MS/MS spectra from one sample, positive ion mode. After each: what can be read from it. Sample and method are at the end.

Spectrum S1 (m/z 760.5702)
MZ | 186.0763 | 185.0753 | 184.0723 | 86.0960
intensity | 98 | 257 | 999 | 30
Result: A weak lead: PC 34:2, C42H80NO8P, [M+H]+. What was isolated is the M+2 isotope of that ion. RT 11.2 min. CE 27.

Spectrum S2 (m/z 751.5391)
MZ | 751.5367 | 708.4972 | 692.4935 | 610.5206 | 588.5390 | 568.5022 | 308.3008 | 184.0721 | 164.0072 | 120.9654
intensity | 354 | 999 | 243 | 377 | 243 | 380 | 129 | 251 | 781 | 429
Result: Best ion formula, uncertain: C41H78NNaO7P+. Class: Glycerophospholipids. What was isolated is the M+1 isotope of that ion. RT 12.0 min. CE 27.

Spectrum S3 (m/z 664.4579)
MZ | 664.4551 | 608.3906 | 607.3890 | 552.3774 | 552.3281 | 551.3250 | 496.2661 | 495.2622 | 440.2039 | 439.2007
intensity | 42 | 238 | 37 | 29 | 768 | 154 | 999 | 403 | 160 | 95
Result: [M+H]+ of C42H63O4P, probably Tris(2,4-di-tert-butylphenyl)phosphate, CC(C)(C)c1ccc(OP(=O)(Oc2ccc(C(C)(C)C)cc2C(C)(C)C)Oc2ccc(C(C)(C)C)cc2C(C)(C)C)c(C(C)(C)C)c1. What was isolated is the M+1 isotope of that ion. RT 13.7 min. CE 27.

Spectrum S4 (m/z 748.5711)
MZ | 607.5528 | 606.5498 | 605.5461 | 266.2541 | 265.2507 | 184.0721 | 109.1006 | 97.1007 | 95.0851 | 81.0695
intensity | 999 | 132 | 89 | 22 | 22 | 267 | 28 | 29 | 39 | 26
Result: Candidate ion formulas, none certain: C44H78NO8+ (88% of fragment height). Neutral losses: C2H8NO4P to 607.5528. RT 12.1 min. CE 27.

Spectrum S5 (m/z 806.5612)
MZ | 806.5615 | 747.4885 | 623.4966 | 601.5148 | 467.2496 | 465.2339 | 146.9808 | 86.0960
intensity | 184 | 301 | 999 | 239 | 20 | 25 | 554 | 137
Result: Best ion formula, uncertain: C44H82NNaO8P+. Class: Glycerophospholipids. RT 11.4 min. CE 27.
Assigned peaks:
806.5615 precursor
747.4885 C41H73NaO8P+ (loss of C3H9N)
146.9808 C2H5NaO4P+
86.0960 C5H12N+

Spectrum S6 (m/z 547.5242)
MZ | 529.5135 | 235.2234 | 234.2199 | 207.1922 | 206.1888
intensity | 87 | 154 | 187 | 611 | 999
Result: A weak lead: Cer 36:2;O2, C36H69NO3, [M+H-H2O]+. What was isolated is the M+1 isotope of that ion. RT 11.9 min. CE 27.

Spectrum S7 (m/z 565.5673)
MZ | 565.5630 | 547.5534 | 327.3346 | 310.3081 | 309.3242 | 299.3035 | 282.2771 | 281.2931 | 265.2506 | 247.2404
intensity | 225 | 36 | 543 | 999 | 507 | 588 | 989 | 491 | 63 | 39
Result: Tentatively N-[2-(hexadecanoylamino)ethyl]octadecanamide, CCCCCCCCCCCCCCCCCC(=O)NCCNC(=O)CCCCCCCCCCCCCCC or a related isomer (C36H72N2O2, [M+H]+). Class: Fatty Acyls. RT 12.4 min. CE 27.
Assigned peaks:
565.5630 precursor
327.3346 C20H43N2O+
310.3081 C20H40NO+
309.3242 C20H41N2+
299.3035 C18H39N2O+
282.2771 C18H36NO+
281.2931 C18H37N2+
265.2506 C18H33O+
Candidates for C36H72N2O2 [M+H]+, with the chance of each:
N-[2-(hexadecanoylamino)ethyl]octadecanamide, CCCCCCCCCCCCCCCCCC(=O)NCCNC(=O)CCCCCCCCCCCCCCC, p=0.42
none of these, p=0.58

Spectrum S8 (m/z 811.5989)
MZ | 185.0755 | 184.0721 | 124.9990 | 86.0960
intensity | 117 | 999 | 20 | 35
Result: Probably PC 38:4, C46H84NO8P, as [M+H]+. What was isolated is the M+1 isotope of that ion. RT 11.3 min. CE 27.

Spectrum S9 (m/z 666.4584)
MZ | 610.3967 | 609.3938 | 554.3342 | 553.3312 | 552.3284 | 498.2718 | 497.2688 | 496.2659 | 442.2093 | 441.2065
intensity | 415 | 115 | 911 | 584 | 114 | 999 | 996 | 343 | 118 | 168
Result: Candidate ion formulas, none certain: C37H64NO9+ (95% of fragment height). Neutral losses: C4H8 to 610.3967. RT 11.8 min. CE 27.

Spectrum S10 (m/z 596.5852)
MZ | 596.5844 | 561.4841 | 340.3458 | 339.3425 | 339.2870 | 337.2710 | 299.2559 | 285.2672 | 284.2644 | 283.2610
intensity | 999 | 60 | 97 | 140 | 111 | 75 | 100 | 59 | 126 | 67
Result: Best ion formula, uncertain: C38H76NO3+. What was isolated is the M+2 isotope of that ion. RT 11.9 min. CE 27.

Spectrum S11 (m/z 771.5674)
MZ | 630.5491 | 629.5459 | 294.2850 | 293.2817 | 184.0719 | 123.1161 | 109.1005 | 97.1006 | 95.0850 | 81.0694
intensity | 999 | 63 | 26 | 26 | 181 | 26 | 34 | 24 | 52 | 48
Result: Best ion formula, uncertain: C43H81NO8P+. Class: Glycerophospholipids. What was isolated is the M+1 isotope of that ion. RT 11.6 min. CE 27.

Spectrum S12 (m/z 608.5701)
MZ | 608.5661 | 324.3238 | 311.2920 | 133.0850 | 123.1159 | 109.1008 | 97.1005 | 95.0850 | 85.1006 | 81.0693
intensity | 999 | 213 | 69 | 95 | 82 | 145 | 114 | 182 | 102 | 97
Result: Ion formula C39H75O4+; adduct and structure open. Class: Glycerolipids. What was isolated is the M+1 isotope of that ion. RT 13.6 min. CE 27.

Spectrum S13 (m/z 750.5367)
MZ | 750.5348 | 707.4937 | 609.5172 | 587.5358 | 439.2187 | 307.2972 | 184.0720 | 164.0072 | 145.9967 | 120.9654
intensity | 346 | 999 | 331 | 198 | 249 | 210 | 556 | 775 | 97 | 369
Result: Best ion formula, uncertain: C41H78NNaO7P+. Class: Glycerophospholipids. RT 11.9 min. CE 27.
Assigned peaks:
750.5348 precursor
707.4937 C39H73NaO7P+ (loss of C2H5N)
609.5172 C39H70NaO3+ (loss of C2H8NO4P)
439.2187 C21H37NaO6P+
164.0072 C2H8NNaO4P+
145.9967 C2H6NNaO3P+

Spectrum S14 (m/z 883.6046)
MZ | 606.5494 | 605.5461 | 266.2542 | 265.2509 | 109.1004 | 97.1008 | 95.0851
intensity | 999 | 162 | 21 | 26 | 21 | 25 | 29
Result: Ion formula C45H89NO13P+; adduct and structure open. Class: Glycerophospholipids. What was isolated is the M+1 isotope of that ion. RT 11.2 min. CE 27.

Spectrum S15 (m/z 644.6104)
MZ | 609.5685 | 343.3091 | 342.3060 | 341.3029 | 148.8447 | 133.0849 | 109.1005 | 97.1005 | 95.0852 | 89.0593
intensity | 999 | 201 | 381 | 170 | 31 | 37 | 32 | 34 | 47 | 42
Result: Ion formula C39H80NO5+; adduct and structure open. What was isolated is the M+2 isotope of that ion. RT 13.5 min. CE 27.

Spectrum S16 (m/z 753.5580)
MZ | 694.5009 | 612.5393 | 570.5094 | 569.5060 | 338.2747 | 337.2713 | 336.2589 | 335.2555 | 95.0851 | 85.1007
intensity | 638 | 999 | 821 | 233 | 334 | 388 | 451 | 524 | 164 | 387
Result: Neutral losses: C2H8NO4P to 612.5393. Low-mass fragments fit 85.1007 C6H13+. RT 11.5 min. CE 27.

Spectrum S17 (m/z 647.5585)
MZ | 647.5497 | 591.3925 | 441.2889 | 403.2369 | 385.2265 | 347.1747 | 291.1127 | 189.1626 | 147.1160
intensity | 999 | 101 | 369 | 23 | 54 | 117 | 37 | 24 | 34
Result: Ion formula C39H76NaO5+; adduct and structure open. This ion alone may not settle the call. The spectrum may be mixed. RT 13.4 min. CE 27.

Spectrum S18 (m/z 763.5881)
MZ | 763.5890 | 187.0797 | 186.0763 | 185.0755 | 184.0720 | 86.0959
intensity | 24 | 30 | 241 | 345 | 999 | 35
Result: Best ion formula, uncertain: C41H84N2O8P+. RT 11.8 min. CE 27.
Assigned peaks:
763.5890 precursor
184.0720 C5H15NO4P+

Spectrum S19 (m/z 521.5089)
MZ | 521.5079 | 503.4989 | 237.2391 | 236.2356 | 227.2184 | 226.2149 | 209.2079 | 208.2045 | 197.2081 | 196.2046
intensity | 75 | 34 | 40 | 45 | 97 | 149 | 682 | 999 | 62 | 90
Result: Probably Cer 34:1;O2, C34H67NO3, as [M+H-H2O]+. What was isolated is the M+1 isotope of that ion. RT 11.5 min. CE 27.

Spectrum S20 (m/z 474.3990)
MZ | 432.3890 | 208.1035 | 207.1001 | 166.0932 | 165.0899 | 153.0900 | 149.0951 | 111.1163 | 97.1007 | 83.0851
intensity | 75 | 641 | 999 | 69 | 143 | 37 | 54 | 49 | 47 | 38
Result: Tentatively alpha-TOCHOPHERYL ACETATE, CC(=O)Oc1c(C)c(C)c2c(c1C)CCC(C)(CCCC(C)CCCC(C)CCCC(C)C)O2 or a related isomer (C31H52O3, [M+H]+). Class: Prenol lipids. What was isolated is the M+1 isotope of that ion. RT 11.7 min. CE 27.

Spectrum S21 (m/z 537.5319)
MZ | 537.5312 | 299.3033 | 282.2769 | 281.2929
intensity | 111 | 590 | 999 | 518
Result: [M+H]+ of C34H68N2O2; probably N-[2-(hexadecanoylamino)ethyl]hexadecanamide, CCCCCCCCCCCCCCCC(=O)NCCNC(=O)CCCCCCCCCCCCCCC or a near isomer. Class: Fatty Acyls. RT 11.8 min. CE 27.
Assigned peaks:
537.5312 precursor
299.3033 C18H39N2O+
282.2769 C18H36NO+
281.2929 C18H37N2+
Candidates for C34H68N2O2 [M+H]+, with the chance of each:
N-[2-(hexadecanoylamino)ethyl]hexadecanamide, CCCCCCCCCCCCCCCC(=O)NCCNC(=O)CCCCCCCCCCCCCCC, p=0.73
2-hexyl-N-[2-(2-hexyldecanoylamino)ethyl]decanamide, CCCCCCCCC(CCCCCC)C(=O)NCCNC(=O)C(CCCCCC)CCCCCCCC, p=0.04
none of these, p=0.23

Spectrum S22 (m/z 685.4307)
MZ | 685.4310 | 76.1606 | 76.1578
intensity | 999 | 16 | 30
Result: Best ion formula, uncertain: C42H63NaO4P+. This ion alone may not settle the call. RT 12.0 min. CE 27.

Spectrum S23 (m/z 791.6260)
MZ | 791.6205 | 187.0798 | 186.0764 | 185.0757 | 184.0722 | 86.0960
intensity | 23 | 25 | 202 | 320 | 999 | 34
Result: Best ion formula, uncertain: C43H88N2O8P+. This ion alone may not settle the call. RT 12.7 min. CE 27.
Assigned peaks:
791.6205 precursor
184.0722 C5H15NO4P+

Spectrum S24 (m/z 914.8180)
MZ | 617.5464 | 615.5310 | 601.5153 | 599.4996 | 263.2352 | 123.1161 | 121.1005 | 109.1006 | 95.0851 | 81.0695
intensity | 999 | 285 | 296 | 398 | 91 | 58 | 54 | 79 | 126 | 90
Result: Best ion formula, uncertain: C58H106NO6+. RT 15.0 min. CE 27.

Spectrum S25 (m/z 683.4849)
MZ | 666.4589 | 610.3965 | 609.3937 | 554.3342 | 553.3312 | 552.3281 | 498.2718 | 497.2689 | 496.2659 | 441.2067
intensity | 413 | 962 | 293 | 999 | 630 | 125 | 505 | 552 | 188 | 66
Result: Candidate ion formulas, none certain: C37H67N2O9+ (96% of fragment height). Neutral losses: NH3 to 666.4589. RT 11.9 min. CE 27.

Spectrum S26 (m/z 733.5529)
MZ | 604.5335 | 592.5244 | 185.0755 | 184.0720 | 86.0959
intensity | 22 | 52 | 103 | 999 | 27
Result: Best ion formula, uncertain: C39H78N2O8P+. RT 11.3 min. CE 27.
Assigned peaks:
592.5244 C37H70NO4+ (loss of C2H8NO4P)
184.0720 C5H15NO4P+

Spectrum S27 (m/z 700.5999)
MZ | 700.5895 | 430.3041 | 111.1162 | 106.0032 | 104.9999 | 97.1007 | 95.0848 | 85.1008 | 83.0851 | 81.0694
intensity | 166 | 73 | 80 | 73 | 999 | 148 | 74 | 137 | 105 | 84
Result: Low-mass fragments fit 111.1162 C8H15+, 97.1007 C7H13+, 85.1008 C6H13+, 83.0851 C6H11+. RT 13.7 min. CE 27.

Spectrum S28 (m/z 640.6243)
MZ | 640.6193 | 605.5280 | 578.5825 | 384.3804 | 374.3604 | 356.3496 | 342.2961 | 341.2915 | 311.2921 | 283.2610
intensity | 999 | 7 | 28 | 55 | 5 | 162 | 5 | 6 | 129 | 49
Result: Best ion formula, uncertain: C40H82NO4+. RT 12.2 min. CE 27.
Assigned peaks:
640.6193 precursor
578.5825 C38H76NO2+ (loss of C2H6O2)
384.3804 C24H50NO2+
356.3496 C22H46NO2+
311.2921 C20H39O2+
283.2610 C18H35O2+

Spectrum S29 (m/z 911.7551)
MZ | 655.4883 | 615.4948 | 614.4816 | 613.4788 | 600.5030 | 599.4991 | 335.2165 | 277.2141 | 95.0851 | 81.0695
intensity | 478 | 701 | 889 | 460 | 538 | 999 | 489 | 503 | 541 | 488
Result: Ion formula C57H100NO7+; adduct and structure open. Class: Glycerolipids. What was isolated is the M+1 isotope of that ion. RT 13.5 min. CE 27.

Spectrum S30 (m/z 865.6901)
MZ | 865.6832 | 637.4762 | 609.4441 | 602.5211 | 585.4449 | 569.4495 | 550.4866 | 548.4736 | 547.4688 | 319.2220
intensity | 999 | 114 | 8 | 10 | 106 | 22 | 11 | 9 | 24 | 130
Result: Best ion formula, uncertain: C53H94NaO7+. RT 13.4 min. CE 27.
Assigned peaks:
865.6832 precursor
637.4762 C39H66NaO5+
609.4441 C37H62NaO5+

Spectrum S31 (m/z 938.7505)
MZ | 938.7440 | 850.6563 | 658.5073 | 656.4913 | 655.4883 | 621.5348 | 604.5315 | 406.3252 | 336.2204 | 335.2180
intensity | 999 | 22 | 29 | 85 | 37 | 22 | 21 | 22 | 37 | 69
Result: Best ion formula, uncertain: C57H102NaO8+. RT 13.5 min. CE 27.

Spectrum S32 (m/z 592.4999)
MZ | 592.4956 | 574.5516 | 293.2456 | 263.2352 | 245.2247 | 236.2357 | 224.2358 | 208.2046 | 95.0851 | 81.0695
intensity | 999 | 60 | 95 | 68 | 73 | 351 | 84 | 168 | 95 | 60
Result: Best ion formula, uncertain: C35H68NaO5+. What was isolated is the M+1 isotope of that ion. The spectrum may be mixed. RT 12.4 min. CE 27.

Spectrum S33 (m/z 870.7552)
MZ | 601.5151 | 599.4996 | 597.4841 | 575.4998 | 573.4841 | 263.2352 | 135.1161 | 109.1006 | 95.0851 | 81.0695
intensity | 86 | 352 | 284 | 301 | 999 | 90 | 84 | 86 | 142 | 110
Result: Best ion formula, uncertain: C55H98NO6+. RT 14.4 min. CE 27.

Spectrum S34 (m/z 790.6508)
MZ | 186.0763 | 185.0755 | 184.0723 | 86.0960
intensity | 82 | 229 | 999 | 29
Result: Probably PC O-36:2, C44H86NO7P, as [M+NH4]+. What was isolated is the M+1 isotope of that ion. The spectrum may be mixed. RT 12.7 min. CE 27.

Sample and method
Source: Helicoverpa armigera
Instrument: Thermo Fusion Tribrid Orbitrap
Study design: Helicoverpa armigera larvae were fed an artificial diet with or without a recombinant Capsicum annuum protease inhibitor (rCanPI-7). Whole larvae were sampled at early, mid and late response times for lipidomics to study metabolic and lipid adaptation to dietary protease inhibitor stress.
Time: mid response (12-24 h)
Method: positive mode
Treatment: artificial diet (control)
Material: whole larvae
Medium: artificial diet
Data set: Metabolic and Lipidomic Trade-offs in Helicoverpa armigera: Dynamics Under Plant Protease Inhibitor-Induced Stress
